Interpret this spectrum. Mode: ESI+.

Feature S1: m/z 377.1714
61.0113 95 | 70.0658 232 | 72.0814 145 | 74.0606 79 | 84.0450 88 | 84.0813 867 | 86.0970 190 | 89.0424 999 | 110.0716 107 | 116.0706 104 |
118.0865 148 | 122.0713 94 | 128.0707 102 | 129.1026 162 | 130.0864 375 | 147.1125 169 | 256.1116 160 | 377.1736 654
Low-mass fragments fit 130.0864 C6H12NO2+, 129.1026 C6H13N2O+, 128.0707 C6H10NO2+, 122.0713 C6H8N3+, 118.0865 C5H12NO2+, 116.0706 C5H10NO2+, 110.0716 C5H8N3+, 86.0970 C5H12N+, 84.0813 C5H10N+, 84.0450 C4H6NO+, 74.0606 C3H8NO+, 72.0814 C4H10N+, 70.0658 C4H8N+. No confident formula. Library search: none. Observed at 0.3 min.

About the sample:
Sample origin: Rattus norvegicus
MS platform: Q Exactive
Preparation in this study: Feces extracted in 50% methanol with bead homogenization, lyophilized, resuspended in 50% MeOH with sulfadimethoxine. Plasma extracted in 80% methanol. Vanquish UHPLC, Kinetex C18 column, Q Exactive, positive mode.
Latitude and longitude as deposited: 42.06 N, 87.67 W
Strain: Sprague Dawley
Treatment: control diet
Material: feces
Method: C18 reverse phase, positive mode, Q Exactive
Extract: methanol-water methanol-water (1:1)
Time: time point 1
Dataset: ONR Primary - Stool and Plasma
